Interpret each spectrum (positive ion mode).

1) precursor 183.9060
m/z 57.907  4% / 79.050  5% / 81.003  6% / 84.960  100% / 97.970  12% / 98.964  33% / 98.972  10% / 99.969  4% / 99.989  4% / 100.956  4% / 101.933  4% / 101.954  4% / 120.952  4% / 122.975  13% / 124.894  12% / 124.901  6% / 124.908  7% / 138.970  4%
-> Reads as inorganic or metal-containing ion. (p = 0.65). Retention 14 s.

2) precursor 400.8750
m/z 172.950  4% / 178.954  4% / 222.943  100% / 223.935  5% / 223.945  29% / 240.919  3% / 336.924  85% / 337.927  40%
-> Reads as inorganic or metal-containing ion. (p = 0.80). Retention 21 s.

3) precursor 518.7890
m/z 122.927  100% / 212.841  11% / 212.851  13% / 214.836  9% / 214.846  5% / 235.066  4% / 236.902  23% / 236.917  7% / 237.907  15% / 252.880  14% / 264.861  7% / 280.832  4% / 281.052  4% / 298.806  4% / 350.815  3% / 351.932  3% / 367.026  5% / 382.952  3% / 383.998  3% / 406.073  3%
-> Reads as inorganic or metal-containing ion. (p = 0.65). Retention 24 s.

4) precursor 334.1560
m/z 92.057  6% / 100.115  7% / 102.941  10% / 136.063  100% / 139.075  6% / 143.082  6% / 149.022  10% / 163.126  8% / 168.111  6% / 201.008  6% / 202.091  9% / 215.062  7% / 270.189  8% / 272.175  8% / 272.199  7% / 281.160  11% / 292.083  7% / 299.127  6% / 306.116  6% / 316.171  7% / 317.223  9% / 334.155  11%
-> Best ion formula, uncertain: C17H21FN3O3+. (p = 0.57). Retention 253 s.
Assigned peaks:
- m/z 143.082 C6H11N2O2+ (C11H10FNO lost)
- m/z 149.022 C8H5O3+ (C9H16FN3 lost)
- m/z 215.062 C12H8FN2O+ (C5H13NO2 lost)
- m/z 334.155 C17H21FN3O3+ precursor

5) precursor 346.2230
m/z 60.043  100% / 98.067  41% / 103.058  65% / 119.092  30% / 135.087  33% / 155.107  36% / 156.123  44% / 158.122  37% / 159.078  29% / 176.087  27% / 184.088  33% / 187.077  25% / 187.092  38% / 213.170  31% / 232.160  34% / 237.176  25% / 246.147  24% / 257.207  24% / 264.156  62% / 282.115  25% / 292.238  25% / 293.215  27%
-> Best ion formula, uncertain: C17H32NO6+. The call may need more than this one scan. Much of the strong signal is not assigned to this ion. Retention 305 s.

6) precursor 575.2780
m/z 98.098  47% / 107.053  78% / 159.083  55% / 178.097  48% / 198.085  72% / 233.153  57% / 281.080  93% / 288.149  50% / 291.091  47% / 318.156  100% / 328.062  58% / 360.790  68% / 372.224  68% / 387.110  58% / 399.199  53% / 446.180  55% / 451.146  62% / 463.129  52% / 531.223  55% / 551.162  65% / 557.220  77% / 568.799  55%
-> Best ion formula, uncertain: C29H45NaO8P+. Another ion of the same compound would help confirm this. Retention 319 s.

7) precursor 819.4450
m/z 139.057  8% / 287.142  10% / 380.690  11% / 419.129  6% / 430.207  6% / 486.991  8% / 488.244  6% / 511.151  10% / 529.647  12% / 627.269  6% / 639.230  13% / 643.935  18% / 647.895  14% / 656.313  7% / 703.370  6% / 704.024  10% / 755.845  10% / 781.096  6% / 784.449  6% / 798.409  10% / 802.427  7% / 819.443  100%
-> The ion is C42H68NaO14+. Another ion of the same compound would help confirm this. Retention 445 s.

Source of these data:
Source given for the study: cover crops
Preparation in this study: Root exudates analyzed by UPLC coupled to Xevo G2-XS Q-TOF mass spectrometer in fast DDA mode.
Material: root exudate
Title: CoverCrop RootExudates LCMS/MS DDA
Accession: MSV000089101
